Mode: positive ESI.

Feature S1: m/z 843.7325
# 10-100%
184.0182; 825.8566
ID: Best ion formula, uncertain: C49H100N2O6P+. RT 25.1 min.

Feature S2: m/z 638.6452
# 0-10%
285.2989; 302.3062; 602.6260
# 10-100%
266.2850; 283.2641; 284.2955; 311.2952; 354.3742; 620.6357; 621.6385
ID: Likely the lipid Cer 41:0;O2 (C41H83NO3, [M+H]+). Estimated probability 0.79. RT 25.2 min.
Annotated peaks: m/z 266.2850 C18H36N+ | m/z 283.2641 C18H35O2+ | m/z 284.2955 C18H38NO+ | m/z 302.3062 C18H40NO2+ | m/z 311.2952 C20H39O2+ | m/z 354.3742 C23H48NO+ | m/z 602.6260 C41H80NO+ | m/z 620.6357 C41H82NO2+

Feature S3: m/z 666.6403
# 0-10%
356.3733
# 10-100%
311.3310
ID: Best ion formula, uncertain: C42H84NO4+. RT 25.2 min.
Annotated peaks: m/z 311.3310 C21H43O+

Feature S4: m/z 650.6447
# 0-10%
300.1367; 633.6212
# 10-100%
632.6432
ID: Best ion formula, uncertain: C42H84NO3+. RT 25.4 min.

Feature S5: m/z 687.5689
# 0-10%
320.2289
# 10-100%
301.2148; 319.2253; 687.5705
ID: Ion C45H76NaO3+, likely [M+Na]+ of C45H76O3; structure open. Likely class: Steroids and steroid derivatives. Estimated probability 0.73. RT 25.4 min.
Annotated peaks: m/z 301.2148 C18H30NaO2+ | m/z 319.2253 C18H32NaO3+ | m/z 687.5705 C45H76NaO3+ (precursor)

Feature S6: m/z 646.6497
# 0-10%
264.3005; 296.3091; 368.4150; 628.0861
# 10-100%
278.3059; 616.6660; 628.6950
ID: Composition C43H84NO2+; not identified further. This scan alone may not settle the call. Some main peaks are unassigned, so the spectrum may be mixed. RT 25.5 min.

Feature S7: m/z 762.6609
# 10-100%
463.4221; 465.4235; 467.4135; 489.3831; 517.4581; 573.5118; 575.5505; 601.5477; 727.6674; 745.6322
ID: Best ion formula, uncertain: C47H88NO6+. RT 25.6 min.

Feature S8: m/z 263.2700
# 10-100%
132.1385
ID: Best ion formula, uncertain: C14H35N2O2+. Estimated probability 0.74. RT 25.6 min.
Annotated peaks: m/z 132.1385 C7H18NO+

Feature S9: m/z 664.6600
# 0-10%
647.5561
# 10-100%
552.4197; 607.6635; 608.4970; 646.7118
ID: Best ion formula, uncertain: C43H86NO3+. This scan alone may not settle the call. Some main peaks are unassigned, so the spectrum may be mixed. RT 25.7 min.

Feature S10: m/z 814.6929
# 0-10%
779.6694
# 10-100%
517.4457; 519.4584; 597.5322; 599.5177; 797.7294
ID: Best ion formula, uncertain: C51H92NO6+. Some main peaks are unassigned, so the spectrum may be mixed. RT 25.7 min.

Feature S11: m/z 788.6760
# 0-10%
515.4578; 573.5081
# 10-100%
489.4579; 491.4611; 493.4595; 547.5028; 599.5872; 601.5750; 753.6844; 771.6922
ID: Best ion formula, uncertain: C49H90NO6+. This scan alone may not settle the call. Some main peaks are unassigned, so the spectrum may be mixed. RT 25.7 min.

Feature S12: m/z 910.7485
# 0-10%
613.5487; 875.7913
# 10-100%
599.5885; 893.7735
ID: Best ion formula, uncertain: C57H100NO7+. This scan alone may not settle the call. RT 25.8 min.

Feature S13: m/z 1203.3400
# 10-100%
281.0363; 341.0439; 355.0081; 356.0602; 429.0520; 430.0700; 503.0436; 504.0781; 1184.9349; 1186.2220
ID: Reads as siloxane background ion. This scan alone may not settle the call. Estimated probability 0.93. RT 25.9 min.

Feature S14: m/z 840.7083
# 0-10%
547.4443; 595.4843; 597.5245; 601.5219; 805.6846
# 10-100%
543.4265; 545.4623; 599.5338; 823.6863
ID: Best ion formula, uncertain: C53H94NO6+. RT 25.9 min.

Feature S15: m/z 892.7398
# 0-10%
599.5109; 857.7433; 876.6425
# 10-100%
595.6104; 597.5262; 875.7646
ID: Composition C57H98NO6+; not identified further. This scan alone may not settle the call. Some main peaks are unassigned, so the spectrum may be mixed. RT 26.0 min.

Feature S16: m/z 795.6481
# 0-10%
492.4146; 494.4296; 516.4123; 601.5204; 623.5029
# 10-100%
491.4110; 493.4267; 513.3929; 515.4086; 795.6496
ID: Best ion formula, uncertain: C49H88NaO6+. RT 26.1 min.
Annotated peaks: m/z 491.4110 C31H55O4+ | m/z 493.4267 C31H57O4+ | m/z 601.5204 C39H69O4+ | m/z 623.5029 C39H68NaO4+ | m/z 795.6496 C49H88NaO6+ (precursor)

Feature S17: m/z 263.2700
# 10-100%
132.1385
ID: Best ion formula, uncertain: C14H35N2O2+. Estimated probability 0.74. RT 26.3 min.
Annotated peaks: m/z 132.1385 C7H18NO+

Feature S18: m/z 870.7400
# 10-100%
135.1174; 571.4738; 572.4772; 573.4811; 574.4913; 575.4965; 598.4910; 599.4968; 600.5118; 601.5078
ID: Fragments with one fitting formula: 135.1174 C10H15+. No confident formula. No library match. RT 26.4 min.

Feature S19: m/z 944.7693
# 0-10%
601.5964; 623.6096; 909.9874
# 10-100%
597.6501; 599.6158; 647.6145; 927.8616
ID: Best ion formula, uncertain: C61H102NO6+. RT 26.5 min.
Annotated peaks: m/z 599.6158 C42H79O+ | m/z 647.6145 C46H79O+

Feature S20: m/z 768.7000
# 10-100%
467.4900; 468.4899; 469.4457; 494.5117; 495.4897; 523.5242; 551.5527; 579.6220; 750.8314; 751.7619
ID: Best ion formula, uncertain: C47H92NO6+. The selected precursor is its M+2 isotope peak. RT 26.6 min.

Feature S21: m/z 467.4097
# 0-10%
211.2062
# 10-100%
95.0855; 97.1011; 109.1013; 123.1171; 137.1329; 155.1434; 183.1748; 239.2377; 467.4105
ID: Best ion formula, uncertain: C29H55O4+. Estimated probability 0.66. RT 26.6 min.
Annotated peaks: m/z 95.0855 C7H11+ | m/z 97.1011 C7H13+ | m/z 109.1013 C8H13+ | m/z 123.1171 C9H15+ | m/z 137.1329 C10H17+ | m/z 155.1434 C10H19O+ | m/z 183.1748 C12H23O+ | m/z 211.2062 C14H27O+ | m/z 239.2377 C16H31O+ | m/z 467.4105 C29H55O4+ (precursor)

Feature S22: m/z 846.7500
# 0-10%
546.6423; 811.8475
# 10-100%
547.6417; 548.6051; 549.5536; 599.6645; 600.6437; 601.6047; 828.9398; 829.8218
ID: Best ion formula, uncertain: C53H98NO6+. The selected precursor is its M+2 isotope peak. RT 26.8 min.

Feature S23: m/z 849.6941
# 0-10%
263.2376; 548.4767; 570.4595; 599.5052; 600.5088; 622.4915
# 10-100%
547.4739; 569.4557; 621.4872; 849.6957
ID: Best ion formula, uncertain: C53H94NaO6+. RT 26.8 min.
Annotated peaks: m/z 263.2376 C18H31O+ | m/z 547.4739 C35H63O4+ | m/z 599.5052 C39H67O4+ | m/z 621.4872 C39H66NaO4+ | m/z 849.6957 C53H94NaO6+ (precursor)

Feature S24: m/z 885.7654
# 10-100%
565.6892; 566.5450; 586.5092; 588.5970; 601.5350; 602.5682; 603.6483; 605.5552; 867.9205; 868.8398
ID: Best ion formula, uncertain: C55H101N2O6+. This ion alone may not settle the call. RT 26.8 min.

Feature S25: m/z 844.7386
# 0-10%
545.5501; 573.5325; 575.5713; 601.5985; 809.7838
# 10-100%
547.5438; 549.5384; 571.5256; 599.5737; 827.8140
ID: Composition C53H98NO6+; not identified further. This scan alone may not settle the call. RT 26.9 min.

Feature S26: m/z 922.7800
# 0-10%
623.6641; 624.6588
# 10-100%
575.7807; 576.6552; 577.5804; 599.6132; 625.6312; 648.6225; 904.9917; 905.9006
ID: Best ion formula, uncertain: C59H102NO6+. The selected precursor is its M+2 isotope peak. RT 27.0 min.

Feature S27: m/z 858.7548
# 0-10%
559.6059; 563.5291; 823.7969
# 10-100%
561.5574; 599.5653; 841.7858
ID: Best ion formula, uncertain: C54H100NO6+. This scan alone may not settle the call. RT 27.0 min.

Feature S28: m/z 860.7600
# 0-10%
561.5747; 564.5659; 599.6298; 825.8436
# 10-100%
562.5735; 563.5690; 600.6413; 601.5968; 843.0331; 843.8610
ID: Best ion formula, uncertain: C54H100NO6+. The selected precursor is its M+2 isotope peak. RT 27.1 min.

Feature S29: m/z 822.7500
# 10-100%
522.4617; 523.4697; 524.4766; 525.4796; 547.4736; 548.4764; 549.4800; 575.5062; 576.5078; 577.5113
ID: No confident formula. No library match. RT 27.2 min.

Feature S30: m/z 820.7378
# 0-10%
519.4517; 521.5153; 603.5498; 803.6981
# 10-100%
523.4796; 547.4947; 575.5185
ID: Best ion formula, uncertain: C51H98NO6+. RT 27.3 min.

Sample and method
Organism or sample type: Homo sapiens
Instrument: LTQ Velos ETD
This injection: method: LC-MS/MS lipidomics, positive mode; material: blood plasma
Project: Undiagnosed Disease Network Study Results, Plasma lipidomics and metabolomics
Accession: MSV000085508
